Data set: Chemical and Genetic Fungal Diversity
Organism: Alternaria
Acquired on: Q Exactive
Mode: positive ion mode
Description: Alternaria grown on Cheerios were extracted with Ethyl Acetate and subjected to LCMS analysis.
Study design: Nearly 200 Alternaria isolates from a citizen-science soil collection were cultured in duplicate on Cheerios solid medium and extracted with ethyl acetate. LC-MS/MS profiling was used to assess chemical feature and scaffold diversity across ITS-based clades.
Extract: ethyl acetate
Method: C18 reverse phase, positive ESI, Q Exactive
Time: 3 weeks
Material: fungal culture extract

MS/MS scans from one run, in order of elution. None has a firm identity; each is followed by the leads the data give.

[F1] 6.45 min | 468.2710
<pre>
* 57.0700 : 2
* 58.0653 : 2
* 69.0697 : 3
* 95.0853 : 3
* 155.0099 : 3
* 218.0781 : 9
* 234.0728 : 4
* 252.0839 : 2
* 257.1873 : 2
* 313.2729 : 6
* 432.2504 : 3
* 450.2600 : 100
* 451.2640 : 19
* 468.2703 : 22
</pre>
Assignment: Ion C26H39NNaO5+, likely [M+Na]+ of C26H39NO5; structure open. Estimated probability 0.87.
Assigned peaks: 218.0781 = C10H13NNaO3+; 234.0728 = C10H13NNaO4+; 450.2600 = C26H37NNaO4+ loss of H2O; 468.2703 = C26H39NNaO5+ (precursor)

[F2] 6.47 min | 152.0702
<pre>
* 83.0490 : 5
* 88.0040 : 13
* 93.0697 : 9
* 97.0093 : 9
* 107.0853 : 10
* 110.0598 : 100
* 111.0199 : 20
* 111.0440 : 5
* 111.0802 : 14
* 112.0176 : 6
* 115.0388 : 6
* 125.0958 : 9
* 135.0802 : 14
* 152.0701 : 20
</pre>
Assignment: Ion C8H10NO2+, likely [M+H]+ of C8H9NO2; structure open. Estimated probability 0.83.
Assigned peaks: 83.0490 = C5H7O+ loss of C3H3NO; 93.0697 = C7H9+ loss of CHNO2; 110.0598 = C6H8NO+ loss of C2H2O; 111.0440 = C6H7O2+ loss of C2H3N; 152.0701 = C8H10NO2+ (precursor)
Ranked candidates for C8H9NO2 [M+H]+: Acetaminophen, CC(=O)Nc1ccc(O)cc1 (0.18); 3-Acetamidophenol, CC(=O)Nc1cccc(O)c1 (0.08); other (0.74)

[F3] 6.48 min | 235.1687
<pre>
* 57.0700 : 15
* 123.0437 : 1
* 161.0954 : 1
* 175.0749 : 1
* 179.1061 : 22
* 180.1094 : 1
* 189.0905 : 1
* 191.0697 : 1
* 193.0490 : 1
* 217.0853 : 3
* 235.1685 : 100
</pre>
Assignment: Likely 3,5-Ditert-butyl-4-hydroxybenzaldehyde, CC(C)(C)c1cc(C=O)cc(C(C)(C)C)c1O (C15H22O2, [M+H]+). Estimated probability 0.87.
Assigned peaks: 57.0700 = C4H9+; 123.0437 = C7H7O2+; 179.1061 = C11H15O2+ loss of C4H8; 235.1685 = C15H23O2+ (precursor)
Ranked candidates for C15H22O2 [M+H]+: 3,5-Ditert-butyl-4-hydroxybenzaldehyde, CC(C)(C)c1cc(C=O)cc(C(C)(C)C)c1O (0.87); 3,5-Di-tert-butylsalicylaldehyde, CC(C)(C)c1cc(C=O)c(O)c(C(C)(C)C)c1 (0.06); other (0.07)

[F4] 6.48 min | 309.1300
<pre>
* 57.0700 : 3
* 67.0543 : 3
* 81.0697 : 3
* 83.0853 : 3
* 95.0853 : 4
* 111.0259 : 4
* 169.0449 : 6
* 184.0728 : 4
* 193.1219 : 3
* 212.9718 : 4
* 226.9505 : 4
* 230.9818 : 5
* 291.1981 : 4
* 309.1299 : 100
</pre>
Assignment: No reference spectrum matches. No confident formula. Fragments with one fitting formula: 95.0853 C7H11+, 83.0853 C6H11+, 81.0697 C6H9+, 67.0543 C5H7+, 57.0700 C4H9+.

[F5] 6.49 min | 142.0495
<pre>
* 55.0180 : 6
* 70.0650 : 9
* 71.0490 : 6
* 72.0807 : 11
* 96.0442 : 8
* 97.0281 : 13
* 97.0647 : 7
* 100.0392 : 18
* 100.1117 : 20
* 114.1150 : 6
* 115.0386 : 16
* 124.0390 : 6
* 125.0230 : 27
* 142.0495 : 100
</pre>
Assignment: Composition C6H8NO3+; not identified further. This scan alone may not settle the call. Estimated probability 0.97.
Assigned peaks: 55.0180 = C3H3O+ loss of C3H5NO2; 70.0650 = C4H8N+ loss of C2O3; 71.0490 = C4H7O+ loss of C2HNO2; 96.0442 = C5H6NO+ loss of CH2O2; 97.0281 = C5H5O2+ loss of CH3NO; 100.0392 = C4H6NO2+ loss of C2H2O; 115.0386 = C5H7O3+ loss of HCN; 124.0390 = C6H6NO2+ loss of H2O; 125.0230 = C6H5O3+ loss of NH3; 142.0495 = C6H8NO3+ (precursor)

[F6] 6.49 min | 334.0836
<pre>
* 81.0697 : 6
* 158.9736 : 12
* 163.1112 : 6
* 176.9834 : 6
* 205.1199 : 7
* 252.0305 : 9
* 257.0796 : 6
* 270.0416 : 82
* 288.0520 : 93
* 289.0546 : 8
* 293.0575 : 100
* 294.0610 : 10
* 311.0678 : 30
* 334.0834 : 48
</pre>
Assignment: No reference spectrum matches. No confident formula. Fragments with one fitting formula: 163.1112 C11H15O+, 81.0697 C6H9+.

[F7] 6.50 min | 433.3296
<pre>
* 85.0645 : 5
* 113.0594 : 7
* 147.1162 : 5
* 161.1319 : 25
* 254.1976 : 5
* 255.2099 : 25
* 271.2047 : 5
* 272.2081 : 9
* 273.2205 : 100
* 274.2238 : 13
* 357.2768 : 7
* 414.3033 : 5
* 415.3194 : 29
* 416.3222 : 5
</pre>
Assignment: [M+H]+ of C27H44O4; a weak lead is Barbourgenin, CC1C2C(CC3C4CCC5CC(O)CCC5(C)C4CCC32C)OC12CCC(CO)CO2 or something close to it. Estimated probability 0.51.
Assigned peaks: 85.0645 = C5H9O+; 113.0594 = C6H9O2+; 147.1162 = C11H15+; 161.1319 = C12H17+; 255.2099 = C19H27+; 271.2047 = C19H27O+; 273.2205 = C19H29O+; 357.2768 = C24H37O2+ loss of C3H8O2; 415.3194 = C27H43O3+ loss of H2O

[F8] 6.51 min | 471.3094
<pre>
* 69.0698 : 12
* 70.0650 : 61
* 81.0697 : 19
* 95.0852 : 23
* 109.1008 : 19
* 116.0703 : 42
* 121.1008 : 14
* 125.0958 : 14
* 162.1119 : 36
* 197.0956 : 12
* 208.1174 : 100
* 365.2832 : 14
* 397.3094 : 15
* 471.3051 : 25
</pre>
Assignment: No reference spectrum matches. No confident formula. Precursor loses C2H2O3 to 397.3094. Fragments with one fitting formula: 162.1119 C7H16NO3+, 125.0958 C8H13O+, 116.0703 C5H10NO2+, 109.1008 C8H13+, 95.0852 C7H11+, 81.0697 C6H9+, 70.0650 C4H8N+, 69.0698 C5H9+. Often a marker: 70.0650 (proline immonium); isomers are possible.

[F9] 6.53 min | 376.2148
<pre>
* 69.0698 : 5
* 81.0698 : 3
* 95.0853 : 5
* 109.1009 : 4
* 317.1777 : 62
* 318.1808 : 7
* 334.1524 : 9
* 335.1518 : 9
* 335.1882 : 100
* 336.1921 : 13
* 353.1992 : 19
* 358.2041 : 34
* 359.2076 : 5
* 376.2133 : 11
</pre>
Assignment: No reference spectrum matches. Tentative formulas, best first: C18H34NO5S+, score 0.19. Precursor loses H2O to 358.2041. Fragments with one fitting formula: 69.0698 C5H9+.

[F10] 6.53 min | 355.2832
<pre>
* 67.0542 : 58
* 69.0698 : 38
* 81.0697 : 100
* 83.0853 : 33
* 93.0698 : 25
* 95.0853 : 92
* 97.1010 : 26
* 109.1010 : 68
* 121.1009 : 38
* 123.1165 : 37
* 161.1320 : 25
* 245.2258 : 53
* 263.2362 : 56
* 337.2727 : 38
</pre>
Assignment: Ion C21H39O4+, likely [M+H]+ of C21H38O4; structure open. Estimated probability 0.97.
Assigned peaks: 67.0542 = C5H7+; 69.0698 = C5H9+; 81.0697 = C6H9+; 83.0853 = C6H11+; 93.0698 = C7H9+; 95.0853 = C7H11+; 97.1010 = C7H13+; 109.1010 = C8H13+; 123.1165 = C9H15+; 161.1320 = C12H17+; 245.2258 = C18H29+; 263.2362 = C18H31O+ loss of C3H8O3; 337.2727 = C21H37O3+ loss of H2O

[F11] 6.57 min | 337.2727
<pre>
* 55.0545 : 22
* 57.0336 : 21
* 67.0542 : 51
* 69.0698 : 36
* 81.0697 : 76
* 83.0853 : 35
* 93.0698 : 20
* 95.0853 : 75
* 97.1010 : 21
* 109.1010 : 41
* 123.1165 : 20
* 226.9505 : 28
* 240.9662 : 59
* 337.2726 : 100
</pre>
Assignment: A weak lead: MG 18:2, C21H38O4, [M+H-H2O]+. Estimated probability 0.64.
Assigned peaks: 55.0545 = C4H7+; 57.0336 = C3H5O+; 67.0542 = C5H7+; 69.0698 = C5H9+; 81.0697 = C6H9+; 83.0853 = C6H11+; 93.0698 = C7H9+; 95.0853 = C7H11+; 97.1010 = C7H13+; 109.1010 = C8H13+; 123.1165 = C9H15+; 337.2726 = C21H37O3+ (precursor)

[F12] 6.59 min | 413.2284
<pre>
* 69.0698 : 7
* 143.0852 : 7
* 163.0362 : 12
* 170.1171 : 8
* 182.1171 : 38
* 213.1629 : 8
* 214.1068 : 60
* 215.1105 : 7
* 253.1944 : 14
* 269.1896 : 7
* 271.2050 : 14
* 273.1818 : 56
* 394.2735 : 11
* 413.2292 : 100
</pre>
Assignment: Ion C23H34NaO5+, likely [M+Na]+ of C23H34O5; structure open. This scan alone may not settle the call. Estimated probability 0.87.
Assigned peaks: 69.0698 = C5H9+; 143.0852 = C11H11+; 163.0362 = C7H8NaO3+; 213.1629 = C16H21+; 253.1944 = C19H25+; 269.1896 = C19H25O+; 271.2050 = C19H27O+; 273.1818 = C16H26NaO2+; 413.2292 = C23H34NaO5+ (precursor)

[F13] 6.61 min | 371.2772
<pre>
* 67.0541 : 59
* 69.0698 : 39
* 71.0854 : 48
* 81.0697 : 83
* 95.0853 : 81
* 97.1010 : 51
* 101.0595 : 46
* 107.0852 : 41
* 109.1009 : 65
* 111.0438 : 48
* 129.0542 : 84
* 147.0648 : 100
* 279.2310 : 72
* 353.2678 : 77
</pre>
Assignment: Probably MG 18:2;O, C21H38O5, as [M+H]+. Estimated probability 0.77.
Assigned peaks: 67.0541 = C5H7+; 69.0698 = C5H9+; 71.0854 = C5H11+; 81.0697 = C6H9+; 95.0853 = C7H11+; 97.1010 = C7H13+; 101.0595 = C5H9O2+; 107.0852 = C8H11+; 109.1009 = C8H13+; 111.0438 = C6H7O2+; 129.0542 = C6H9O3+; 147.0648 = C6H11O4+; 279.2310 = C18H31O2+ loss of C3H8O3; 353.2678 = C21H37O4+ loss of H2O

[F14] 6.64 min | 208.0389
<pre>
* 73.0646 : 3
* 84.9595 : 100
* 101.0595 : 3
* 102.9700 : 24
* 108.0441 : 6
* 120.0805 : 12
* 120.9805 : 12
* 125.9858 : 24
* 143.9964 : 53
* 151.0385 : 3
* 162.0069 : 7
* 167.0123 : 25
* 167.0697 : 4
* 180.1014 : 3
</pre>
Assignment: Likely calcium adduct ion: CaC7H10N3O2+. This scan alone may not settle the call. Estimated probability 0.79.

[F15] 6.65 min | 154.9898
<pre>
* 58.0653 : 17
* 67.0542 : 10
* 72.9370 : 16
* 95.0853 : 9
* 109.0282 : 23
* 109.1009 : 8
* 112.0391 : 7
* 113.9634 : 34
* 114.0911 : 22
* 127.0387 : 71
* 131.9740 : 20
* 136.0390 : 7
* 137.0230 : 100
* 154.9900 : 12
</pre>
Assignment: Likely iron adduct ion: FeC4H7N2O+. This scan alone may not settle the call. Estimated probability 0.91.
